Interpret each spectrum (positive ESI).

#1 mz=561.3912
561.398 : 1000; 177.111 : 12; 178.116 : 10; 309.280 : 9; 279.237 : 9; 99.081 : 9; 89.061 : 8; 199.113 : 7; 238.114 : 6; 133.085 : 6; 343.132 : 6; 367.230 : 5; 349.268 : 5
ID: Tentative composition C28H58NaO9+. This ion alone may not settle the call. Elutes at 1694 s.

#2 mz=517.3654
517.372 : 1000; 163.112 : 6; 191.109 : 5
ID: Tentatively Dodecylheptaglycol, CCCCCCCCCCCCOCCOCCOCCOCCOCCOCCOCCO or a related isomer (C26H54O8, [M+Na]+). A better scan would help confirm this. Estimated probability 0.66. Elutes at 1697 s.
Fragment ions: m/z 163.112 C11H15O+ | m/z 517.372 precursor
Candidates for C26H54O8 [M+Na]+, with the chance of each: 0.66 Dodecylheptaglycol, CCCCCCCCCCCCOCCOCCOCCOCCOCCOCCOCCO | 0.34 something else

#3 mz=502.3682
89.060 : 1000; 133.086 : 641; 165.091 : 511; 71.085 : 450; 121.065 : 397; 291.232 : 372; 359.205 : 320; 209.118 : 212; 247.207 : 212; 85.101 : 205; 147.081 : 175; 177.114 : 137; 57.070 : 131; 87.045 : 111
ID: Tentatively CCCCCCCCCc1ccc(OCCOCCOCCOCCOCCOCCO)cc1 or a related isomer (C27H48O7, [M+NH4]+). Class: Benzene and substituted derivatives. Estimated probability 0.51. Elutes at 1697 s.
Fragment ions: m/z 57.070 C4H9+ | m/z 71.085 C5H11+ | m/z 85.101 C6H13+ | m/z 87.045 C4H7O2+ | m/z 121.065 C8H9O+ | m/z 147.081 C10H11O+ | m/z 165.091 C10H13O2+ | m/z 209.118 C12H17O3+ | m/z 359.205 C18H31O7+
Candidates for C27H48O7 [M+NH4]+, with the chance of each: 0.21 CCCCCCC(C)(C)c1ccc(OCCOCCOCCOCCOCCOCCO)cc1 | 0.14 CCCCCCCCCc1ccc(OCCOCCOCCOCCOCCOCCO)cc1 | 0.65 something else

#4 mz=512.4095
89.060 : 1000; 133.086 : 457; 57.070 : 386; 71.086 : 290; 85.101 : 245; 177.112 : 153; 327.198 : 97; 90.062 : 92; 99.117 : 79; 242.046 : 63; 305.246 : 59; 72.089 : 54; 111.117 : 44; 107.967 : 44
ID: Tentatively Dodecylheptaglycol, CCCCCCCCCCCCOCCOCCOCCOCCOCCOCCOCCO or a related isomer (C26H54O8, [M+NH4]+). Class: Organooxygen compounds. Estimated probability 0.52. Elutes at 1700 s.
Fragment ions: m/z 57.070 C4H9+ | m/z 71.086 C5H11+ | m/z 85.101 C6H13+ | m/z 89.060 C4H9O2+ | m/z 99.117 C7H15+ | m/z 111.117 C8H15+ | m/z 133.086 C6H13O3+ | m/z 177.112 C8H17O4+
Candidates for C26H54O8 [M+NH4]+, with the chance of each: 0.52 Dodecylheptaglycol, CCCCCCCCCCCCOCCOCCOCCOCCOCCOCCOCCO | 0.48 something else

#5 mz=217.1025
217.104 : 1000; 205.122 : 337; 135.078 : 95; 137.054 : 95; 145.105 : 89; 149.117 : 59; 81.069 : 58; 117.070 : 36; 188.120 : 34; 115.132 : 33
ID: Low-mass fragments fit 149.117 C7H17O3+. Elutes at 1715 s.

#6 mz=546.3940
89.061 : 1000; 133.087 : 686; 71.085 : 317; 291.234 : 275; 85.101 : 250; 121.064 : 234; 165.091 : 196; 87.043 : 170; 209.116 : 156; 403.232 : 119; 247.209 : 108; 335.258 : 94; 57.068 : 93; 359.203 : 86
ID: Tentatively CCCCCCCCCc1ccc(OCCOCCOCCOCCOCCOCCOCCO)cc1 or a related isomer (C29H52O8, [M+NH4]+). Class: Benzene and substituted derivatives. Estimated probability 0.52. Elutes at 1720 s.
Fragment ions: m/z 71.085 C5H11+ | m/z 85.101 C6H13+ | m/z 87.043 C4H7O2+ | m/z 121.064 C8H9O+ | m/z 165.091 C10H13O2+ | m/z 403.232 C20H35O8+
Candidates for C29H52O8 [M+NH4]+, with the chance of each: 0.21 CCCCCCCCCc1ccc(OCCOCCOCCOCCOCCOCCOCCO)cc1 | 0.18 CCCCCCC(C)(C)c1ccc(OCCOCCOCCOCCOCCOCCOCCO)cc1 | 0.61 something else

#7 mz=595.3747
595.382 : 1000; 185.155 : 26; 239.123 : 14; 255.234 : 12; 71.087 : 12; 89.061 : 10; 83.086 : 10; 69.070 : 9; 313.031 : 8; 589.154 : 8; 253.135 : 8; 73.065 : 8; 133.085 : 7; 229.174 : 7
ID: Low-mass fragments fit 83.086 C6H11+, 69.070 C5H9+. Elutes at 1725 s.

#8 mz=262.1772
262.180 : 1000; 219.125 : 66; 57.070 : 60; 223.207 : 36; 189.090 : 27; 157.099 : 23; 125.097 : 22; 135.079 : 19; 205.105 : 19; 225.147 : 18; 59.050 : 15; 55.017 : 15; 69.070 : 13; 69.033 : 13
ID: Tentative composition C16H24NO2+. Estimated probability 0.82. Elutes at 1725 s.
Fragment ions: m/z 55.017 C3H3O+ | m/z 57.070 C4H9+ | m/z 59.050 C3H7O+ | m/z 69.033 C4H5O+ | m/z 69.070 C5H9+ | m/z 125.097 C8H13O+ | m/z 189.090 C12H13O2+ (C4H11N lost) | m/z 219.125 C13H17NO2+• | m/z 262.180 precursor

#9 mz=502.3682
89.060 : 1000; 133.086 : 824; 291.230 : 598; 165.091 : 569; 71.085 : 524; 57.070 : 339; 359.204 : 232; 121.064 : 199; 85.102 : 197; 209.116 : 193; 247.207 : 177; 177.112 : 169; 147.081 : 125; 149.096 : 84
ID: Tentatively CCCCCCCCCc1ccc(OCCOCCOCCOCCOCCOCCO)cc1 or a related isomer (C27H48O7, [M+NH4]+). Class: Benzene and substituted derivatives. Estimated probability 0.51. Elutes at 1727 s.
Fragment ions: m/z 57.070 C4H9+ | m/z 71.085 C5H11+ | m/z 121.064 C8H9O+ | m/z 147.081 C10H11O+ | m/z 149.096 C10H13O+ | m/z 165.091 C10H13O2+ | m/z 209.116 C12H17O3+ | m/z 247.207 C17H27O+
Candidates for C27H48O7 [M+NH4]+, with the chance of each: 0.21 CCCCCCC(C)(C)c1ccc(OCCOCCOCCOCCOCCOCCO)cc1 | 0.14 CCCCCCCCCc1ccc(OCCOCCOCCOCCOCCOCCO)cc1 | 0.65 something else

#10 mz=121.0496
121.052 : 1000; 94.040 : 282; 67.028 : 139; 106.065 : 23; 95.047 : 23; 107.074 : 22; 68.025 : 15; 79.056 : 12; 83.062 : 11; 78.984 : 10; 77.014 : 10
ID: Likely Purine, c1ncc2nc[nH]c2n1 (C5H4N4, [M+H]+). Estimated probability 0.82. Elutes at 1737 s.
Fragment ions: m/z 67.028 C3H3N2+ (C2H2N2 lost) | m/z 94.040 C4H4N3+ (HCN lost) | m/z 121.052 precursor
Candidates for C5H4N4 [M+H]+, with the chance of each: 0.82 Purine, c1ncc2nc[nH]c2n1 | 0.18 something else

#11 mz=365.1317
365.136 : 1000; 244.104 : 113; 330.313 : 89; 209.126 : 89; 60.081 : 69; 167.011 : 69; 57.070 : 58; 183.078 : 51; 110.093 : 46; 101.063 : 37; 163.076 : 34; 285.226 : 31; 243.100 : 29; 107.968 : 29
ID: Low-mass fragments fit 60.081 C3H10N+, 57.070 C4H9+. Elutes at 1738 s.

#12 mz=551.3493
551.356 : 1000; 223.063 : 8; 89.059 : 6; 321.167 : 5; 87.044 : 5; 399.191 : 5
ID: Tentative composition C29H52NaO8+. This ion alone may not settle the call. Estimated probability 0.55. Elutes at 1742 s.
Fragment ions: m/z 87.044 C4H7O2+ | m/z 321.167 C16H26NaO5+ | m/z 551.356 precursor

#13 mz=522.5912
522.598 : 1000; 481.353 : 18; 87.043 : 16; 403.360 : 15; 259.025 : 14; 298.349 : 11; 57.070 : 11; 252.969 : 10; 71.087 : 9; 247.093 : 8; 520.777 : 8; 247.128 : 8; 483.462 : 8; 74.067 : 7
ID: Tentative composition C36H76N+. A better scan would help confirm this. Elutes at 1751 s.

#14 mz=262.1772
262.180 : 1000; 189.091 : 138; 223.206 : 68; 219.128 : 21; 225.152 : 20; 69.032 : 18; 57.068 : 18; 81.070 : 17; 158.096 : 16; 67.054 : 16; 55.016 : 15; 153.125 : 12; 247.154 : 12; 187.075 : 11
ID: Tentative composition C16H24NO2+. Estimated probability 0.81. Elutes at 1755 s.
Fragment ions: m/z 67.054 C5H7+ | m/z 81.070 C6H9+ | m/z 158.096 C11H12N+ | m/z 189.091 C12H13O2+ (C4H11N lost) | m/z 225.152 C16H19N+• | m/z 262.180 precursor

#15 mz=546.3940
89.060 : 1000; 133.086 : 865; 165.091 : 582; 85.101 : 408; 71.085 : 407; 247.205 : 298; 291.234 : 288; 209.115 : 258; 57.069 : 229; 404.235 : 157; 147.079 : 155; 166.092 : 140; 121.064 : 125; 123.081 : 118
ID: Tentatively CCCCCCCCCc1ccc(OCCOCCOCCOCCOCCOCCOCCO)cc1 or a related isomer (C29H52O8, [M+NH4]+). Class: Benzene and substituted derivatives. Estimated probability 0.52. Elutes at 1755 s.
Fragment ions: m/z 57.069 C4H9+ | m/z 71.085 C5H11+ | m/z 85.101 C6H13+ | m/z 123.081 C8H11O+ | m/z 165.091 C10H13O2+ | m/z 247.205 C17H27O+
Candidates for C29H52O8 [M+NH4]+, with the chance of each: 0.21 CCCCCCCCCc1ccc(OCCOCCOCCOCCOCCOCCOCCO)cc1 | 0.18 CCCCCCC(C)(C)c1ccc(OCCOCCOCCOCCOCCOCCOCCO)cc1 | 0.61 something else

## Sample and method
Species: Streptomyces sp.
Study design: An endophytic Streptomyces strain from Citrus was cultured in two media and analysed by LC-MS for molecular networking. Culture broth (Meio) and mycelium (Micelio) extracts, some with XAD resin, were compared.
Run details: medium: GYM; strain: CBMAI 2043; material: mycelium
Data set: Endophytic Streptomyces sp. CBMAI 2043
Tags: Streptomyces, endophytic, Citrus
